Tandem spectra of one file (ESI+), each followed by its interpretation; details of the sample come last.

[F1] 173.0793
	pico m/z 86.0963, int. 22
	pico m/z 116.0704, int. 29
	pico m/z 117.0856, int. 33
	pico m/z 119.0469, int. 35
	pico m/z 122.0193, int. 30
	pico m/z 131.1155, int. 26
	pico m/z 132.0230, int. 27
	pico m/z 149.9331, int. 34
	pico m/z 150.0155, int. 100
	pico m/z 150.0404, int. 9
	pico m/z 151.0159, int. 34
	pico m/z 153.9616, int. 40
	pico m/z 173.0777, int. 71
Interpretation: Losses from the precursor: 3 H2O to 119.0469. Low-mass fragments fit 116.0704 C5H10NO2+. tR 1.1 min.

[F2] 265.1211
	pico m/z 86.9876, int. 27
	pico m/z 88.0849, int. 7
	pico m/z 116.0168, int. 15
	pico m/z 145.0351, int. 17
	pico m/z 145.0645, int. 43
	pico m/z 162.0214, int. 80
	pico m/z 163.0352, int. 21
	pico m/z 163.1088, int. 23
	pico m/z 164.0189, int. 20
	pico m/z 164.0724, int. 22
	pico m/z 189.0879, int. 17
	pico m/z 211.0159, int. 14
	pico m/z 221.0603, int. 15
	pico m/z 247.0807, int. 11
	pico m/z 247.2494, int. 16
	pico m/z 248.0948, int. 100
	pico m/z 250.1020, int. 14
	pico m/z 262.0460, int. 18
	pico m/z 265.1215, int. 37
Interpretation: Ion formula probably C10H21N2O4S+. A better scan would help confirm this. (p = 0.78). tR 1.2 min.

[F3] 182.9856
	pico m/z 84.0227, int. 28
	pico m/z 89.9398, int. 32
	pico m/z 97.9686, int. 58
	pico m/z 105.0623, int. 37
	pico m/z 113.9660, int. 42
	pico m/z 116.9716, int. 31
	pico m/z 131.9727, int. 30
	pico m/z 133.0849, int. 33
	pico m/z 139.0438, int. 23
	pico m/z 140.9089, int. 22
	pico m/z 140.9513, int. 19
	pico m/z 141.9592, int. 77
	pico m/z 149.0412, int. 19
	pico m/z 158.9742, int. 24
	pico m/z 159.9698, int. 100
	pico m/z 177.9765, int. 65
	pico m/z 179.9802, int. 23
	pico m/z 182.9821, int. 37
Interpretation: Reads as inorganic or metal-containing ion. A better scan would help confirm this. (p = 0.76). tR 1.2 min.

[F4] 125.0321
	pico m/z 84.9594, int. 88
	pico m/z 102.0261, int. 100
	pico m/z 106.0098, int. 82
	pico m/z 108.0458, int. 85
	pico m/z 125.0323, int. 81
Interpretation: Ion formula probably C3H6N2NaO2+. Another ion of the same compound would help confirm this. tR 1.2 min.

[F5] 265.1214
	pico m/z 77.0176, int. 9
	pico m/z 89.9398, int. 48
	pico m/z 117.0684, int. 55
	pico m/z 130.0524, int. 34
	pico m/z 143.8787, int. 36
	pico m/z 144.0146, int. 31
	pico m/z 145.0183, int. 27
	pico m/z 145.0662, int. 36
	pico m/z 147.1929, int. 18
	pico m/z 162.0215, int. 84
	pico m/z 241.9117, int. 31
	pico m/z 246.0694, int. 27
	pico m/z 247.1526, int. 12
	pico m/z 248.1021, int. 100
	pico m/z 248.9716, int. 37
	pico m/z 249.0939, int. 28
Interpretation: Ion formula probably C10H21N2O4S+. A better scan would help confirm this. tR 1.1 min.

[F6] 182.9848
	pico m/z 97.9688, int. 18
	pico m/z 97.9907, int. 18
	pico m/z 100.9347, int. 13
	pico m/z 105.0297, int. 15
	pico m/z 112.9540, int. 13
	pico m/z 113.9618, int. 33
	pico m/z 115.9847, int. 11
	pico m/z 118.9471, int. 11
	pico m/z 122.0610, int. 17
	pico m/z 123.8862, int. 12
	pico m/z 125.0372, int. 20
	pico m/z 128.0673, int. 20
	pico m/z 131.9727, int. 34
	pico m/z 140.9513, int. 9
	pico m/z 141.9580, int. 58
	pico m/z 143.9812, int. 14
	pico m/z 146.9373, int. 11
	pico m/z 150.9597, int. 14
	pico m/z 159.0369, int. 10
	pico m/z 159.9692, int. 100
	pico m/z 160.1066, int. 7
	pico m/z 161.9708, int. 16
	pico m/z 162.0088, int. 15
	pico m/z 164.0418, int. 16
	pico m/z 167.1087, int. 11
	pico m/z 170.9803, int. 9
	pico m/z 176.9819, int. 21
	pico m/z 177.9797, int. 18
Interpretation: Reads as inorganic or metal-containing ion. A better scan would help confirm this. (p = 0.78). tR 1.2 min.

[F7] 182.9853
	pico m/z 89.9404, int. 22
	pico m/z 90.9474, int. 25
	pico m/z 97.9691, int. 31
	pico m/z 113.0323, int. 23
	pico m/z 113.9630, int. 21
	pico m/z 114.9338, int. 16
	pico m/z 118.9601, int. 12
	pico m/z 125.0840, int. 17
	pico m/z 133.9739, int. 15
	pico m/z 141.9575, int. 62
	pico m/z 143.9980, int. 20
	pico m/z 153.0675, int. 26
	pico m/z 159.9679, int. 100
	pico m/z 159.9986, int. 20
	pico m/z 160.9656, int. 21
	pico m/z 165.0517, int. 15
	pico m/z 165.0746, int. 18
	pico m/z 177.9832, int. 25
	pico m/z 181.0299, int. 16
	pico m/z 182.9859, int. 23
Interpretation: Reads as inorganic or metal-containing ion. A better scan would help confirm this. (p = 0.78). tR 0.8 min.

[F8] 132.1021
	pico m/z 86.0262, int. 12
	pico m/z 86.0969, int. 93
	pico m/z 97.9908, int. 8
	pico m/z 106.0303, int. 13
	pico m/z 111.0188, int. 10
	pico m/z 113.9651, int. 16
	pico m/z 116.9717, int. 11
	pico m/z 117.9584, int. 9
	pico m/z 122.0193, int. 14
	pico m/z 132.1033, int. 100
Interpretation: Ranked ion formulas (unconfirmed): C6H14NO2+ 0.16. Losses from the precursor: CH2O2 to 86.0969. Low-mass fragments fit 86.0969 C5H12N+. Possible markers: 86.0969 (leucine or isoleucine immonium). tR 0.8 min.

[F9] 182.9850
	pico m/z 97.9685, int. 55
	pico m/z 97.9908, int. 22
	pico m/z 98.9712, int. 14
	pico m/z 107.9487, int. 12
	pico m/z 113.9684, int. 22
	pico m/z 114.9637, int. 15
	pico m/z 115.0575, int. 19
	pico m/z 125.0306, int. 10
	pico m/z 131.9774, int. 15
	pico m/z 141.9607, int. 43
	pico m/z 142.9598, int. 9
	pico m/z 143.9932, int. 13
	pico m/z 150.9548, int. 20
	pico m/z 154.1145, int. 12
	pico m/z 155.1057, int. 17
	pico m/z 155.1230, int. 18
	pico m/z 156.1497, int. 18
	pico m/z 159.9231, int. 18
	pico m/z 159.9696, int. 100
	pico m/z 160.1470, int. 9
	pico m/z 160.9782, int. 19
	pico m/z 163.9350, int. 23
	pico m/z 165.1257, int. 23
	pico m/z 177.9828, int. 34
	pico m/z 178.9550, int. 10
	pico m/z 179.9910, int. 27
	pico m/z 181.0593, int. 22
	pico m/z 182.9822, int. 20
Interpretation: Reads as inorganic or metal-containing ion. A better scan would help confirm this. (p = 0.78). tR 0.8 min.

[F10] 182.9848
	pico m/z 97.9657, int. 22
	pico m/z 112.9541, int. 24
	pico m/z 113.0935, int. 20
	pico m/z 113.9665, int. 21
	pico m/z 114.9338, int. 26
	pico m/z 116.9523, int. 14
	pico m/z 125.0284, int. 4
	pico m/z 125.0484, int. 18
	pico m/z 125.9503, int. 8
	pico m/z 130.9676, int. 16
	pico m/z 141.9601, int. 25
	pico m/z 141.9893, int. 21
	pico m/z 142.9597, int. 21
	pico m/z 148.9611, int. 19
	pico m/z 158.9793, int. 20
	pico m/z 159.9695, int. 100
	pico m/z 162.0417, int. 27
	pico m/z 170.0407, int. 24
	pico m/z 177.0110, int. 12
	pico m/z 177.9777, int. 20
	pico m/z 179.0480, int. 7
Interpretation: Reads as inorganic or metal-containing ion. A better scan would help confirm this. (p = 0.77). tR 1.1 min.

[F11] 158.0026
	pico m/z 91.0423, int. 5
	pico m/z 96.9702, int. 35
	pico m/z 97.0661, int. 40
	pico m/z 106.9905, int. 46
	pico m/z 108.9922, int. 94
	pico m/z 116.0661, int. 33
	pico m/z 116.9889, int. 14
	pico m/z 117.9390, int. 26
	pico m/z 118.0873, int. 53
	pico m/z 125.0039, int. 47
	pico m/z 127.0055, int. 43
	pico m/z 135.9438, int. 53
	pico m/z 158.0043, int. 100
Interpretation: Not annotated. tR 1.1 min.

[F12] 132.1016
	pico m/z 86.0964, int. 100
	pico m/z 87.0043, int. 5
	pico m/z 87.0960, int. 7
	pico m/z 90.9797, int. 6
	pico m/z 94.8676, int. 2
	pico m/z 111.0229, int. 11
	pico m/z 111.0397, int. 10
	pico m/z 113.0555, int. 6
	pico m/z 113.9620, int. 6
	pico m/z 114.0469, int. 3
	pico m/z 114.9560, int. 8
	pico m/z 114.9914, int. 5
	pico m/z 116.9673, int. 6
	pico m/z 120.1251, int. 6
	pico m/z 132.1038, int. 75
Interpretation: Ranked ion formulas (unconfirmed): C6H14NO2+ 0.14. Losses from the precursor: CH2O2 to 86.0964. Low-mass fragments fit 86.0964 C5H12N+. Possible markers: 86.0964 (leucine or isoleucine immonium). tR 0.8 min.

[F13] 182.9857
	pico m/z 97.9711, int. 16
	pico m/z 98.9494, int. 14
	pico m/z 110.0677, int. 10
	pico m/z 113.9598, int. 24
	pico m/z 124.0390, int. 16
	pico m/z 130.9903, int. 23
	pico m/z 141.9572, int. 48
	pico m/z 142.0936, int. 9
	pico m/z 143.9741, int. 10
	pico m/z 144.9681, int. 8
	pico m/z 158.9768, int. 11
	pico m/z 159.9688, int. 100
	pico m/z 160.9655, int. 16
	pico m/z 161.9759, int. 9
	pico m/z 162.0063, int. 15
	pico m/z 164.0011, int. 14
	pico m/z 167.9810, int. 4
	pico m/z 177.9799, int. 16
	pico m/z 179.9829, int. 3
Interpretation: Reads as inorganic or metal-containing ion. (p = 0.80). tR 0.9 min.

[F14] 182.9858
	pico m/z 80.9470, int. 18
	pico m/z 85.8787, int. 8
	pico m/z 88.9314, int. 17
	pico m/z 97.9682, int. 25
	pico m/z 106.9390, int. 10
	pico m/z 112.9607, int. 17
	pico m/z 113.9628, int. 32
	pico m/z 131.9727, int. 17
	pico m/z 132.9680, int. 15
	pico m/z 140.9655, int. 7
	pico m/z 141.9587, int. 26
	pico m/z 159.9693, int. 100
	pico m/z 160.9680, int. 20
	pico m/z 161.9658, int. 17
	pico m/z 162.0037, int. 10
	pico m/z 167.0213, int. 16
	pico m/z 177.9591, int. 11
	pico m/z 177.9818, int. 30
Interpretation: Reads as inorganic or metal-containing ion. (p = 0.80). tR 1.0 min.

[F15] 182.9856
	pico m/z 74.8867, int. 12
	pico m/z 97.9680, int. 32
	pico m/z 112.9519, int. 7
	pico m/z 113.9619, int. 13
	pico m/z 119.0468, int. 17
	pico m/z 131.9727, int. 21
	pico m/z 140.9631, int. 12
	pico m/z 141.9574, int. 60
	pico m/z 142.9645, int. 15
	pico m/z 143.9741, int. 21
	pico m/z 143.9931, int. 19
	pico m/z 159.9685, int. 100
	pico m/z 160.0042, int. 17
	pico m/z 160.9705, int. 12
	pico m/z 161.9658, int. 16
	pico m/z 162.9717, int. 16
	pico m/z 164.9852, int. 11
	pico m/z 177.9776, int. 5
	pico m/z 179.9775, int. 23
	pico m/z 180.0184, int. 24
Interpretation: Reads as inorganic or metal-containing ion. (p = 0.80). tR 0.9 min.

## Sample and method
Source: Homo sapiens
Mass spectrometer: maXis
Study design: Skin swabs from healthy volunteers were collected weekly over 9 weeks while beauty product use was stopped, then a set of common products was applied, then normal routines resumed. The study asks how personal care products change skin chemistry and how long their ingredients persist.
This injection: treatment: common beauty products applied; material: skin swab, Armpit; time: week 6; clinical group: healthy; method: C18 positive ESI, maXis Q-TOF
Title: BP-Microbiome Skin samples 12 volunteers
Repository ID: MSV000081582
